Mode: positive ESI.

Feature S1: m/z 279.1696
103.0540	85	C8H7+ (C7H16N2O3 lost)
105.0698	414	C8H9+ from *CCc1ccccc1
106.0725	67
122.0970	98	C8H12N+ from *NCCc1ccccc1
138.0359	84
158.0824	191
189.1394	63	C12H17N2+ (C3H6O3 lost)
190.1226	528	C12H16NO+ from *CCCC(=O)NCCc1ccccc1
191.1275	106
219.1345	66
233.1281	999	C13H17N2O2+ (C2H6O lost)
234.1333	62
277.1641	85
279.1675	234
Call: Likely santacruzamate A, CCOC(=O)NCCCC(=O)NCCc1ccccc1 (C15H22N2O3, [M+H]+). Likely class: Carboxylic acids and derivatives. Estimated probability 0.89. Observed at 3.0 min.
Chance of each structure for C15H22N2O3 [M+H]+: santacruzamate A, CCOC(=O)NCCCC(=O)NCCc1ccccc1: 0.89 | not listed: 0.11

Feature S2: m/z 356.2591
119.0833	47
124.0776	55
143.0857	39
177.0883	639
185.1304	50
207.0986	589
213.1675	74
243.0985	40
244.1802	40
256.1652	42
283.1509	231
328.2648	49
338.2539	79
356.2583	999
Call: Tentative composition C23H34NO2+. Some main peaks are unassigned, so the spectrum may be mixed. Observed at 3.0 min.

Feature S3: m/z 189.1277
105.0701	245	C8H9+ (C5H8O lost)
115.0549	190	C9H7+ (C4H10O lost)
119.0844	163	C9H11+ (C4H6O lost)
128.0619	175	C10H8+•
130.0793	150
131.0855	218	C10H11+ (C3H6O lost)
141.0693	300	C11H9+ (C2H8O lost)
145.1011	294	C11H13+ (C2H4O lost)
147.1182	345
156.0924	216	C12H12+•
159.0803	254	C11H11O+ (C2H6 lost)
171.1166	290	C13H15+ (H2O lost)
174.1018	142
189.1274	999	precursor
Call: The ion is C13H17O+. Estimated probability 0.93. Observed at 3.1 min.

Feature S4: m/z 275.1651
145.1013	194	C11H13+ (C6H10O3 lost)
159.0795	314	C11H11O+ (C6H12O2 lost)
172.0909	94
173.0932	129
185.0970	96	C13H13O+ (C4H10O2 lost)
186.1020	100
188.1556	100	C14H20+•
197.1315	105	C15H17+ (C2H6O3 lost)
201.1644	177	C15H21+ (C2H2O3 lost)
215.1437	999	C15H19O+ (C2H4O2 lost)
216.1473	185
217.1485	108
219.1800	106
275.1655	180	precursor
Call: Tentative composition C17H23O3+. Estimated probability 0.90. Observed at 3.4 min.

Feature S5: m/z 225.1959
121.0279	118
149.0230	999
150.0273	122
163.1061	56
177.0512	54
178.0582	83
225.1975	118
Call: Tentative composition C13H25N2O+. A better scan would help confirm this. Some main peaks are unassigned, so the spectrum may be mixed. Observed at 3.5 min.

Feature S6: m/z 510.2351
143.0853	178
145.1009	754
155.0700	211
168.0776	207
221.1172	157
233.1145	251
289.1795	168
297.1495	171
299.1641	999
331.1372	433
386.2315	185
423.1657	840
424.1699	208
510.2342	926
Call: Small ions: 145.1009 C11H13+, 143.0853 C11H11+. Formula: undetermined. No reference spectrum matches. Observed at 3.7 min.

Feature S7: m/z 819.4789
267.1349	140	C16H20NaO2+
376.2819	37
421.2357	999
422.2362	232
423.2406	32
424.2388	52
450.7263	46
Call: Tentative composition C50H68NaO8+. Another ion of the same compound would help confirm this. Estimated probability 0.53. Observed at 4.5 min.

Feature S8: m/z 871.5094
293.1480	232
381.2022	54	C22H30NaO4+
447.2495	999	C27H36NaO4+
448.2542	386
449.2499	90
Call: Tentative composition C54H72NaO8+. Another ion of the same compound would help confirm this. Estimated probability 0.65. Observed at 4.8 min.

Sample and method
Organism or sample type: Cyanobacteria
Instrument: maXis
Dataset: Cyanobacteria Plate 32 33 34
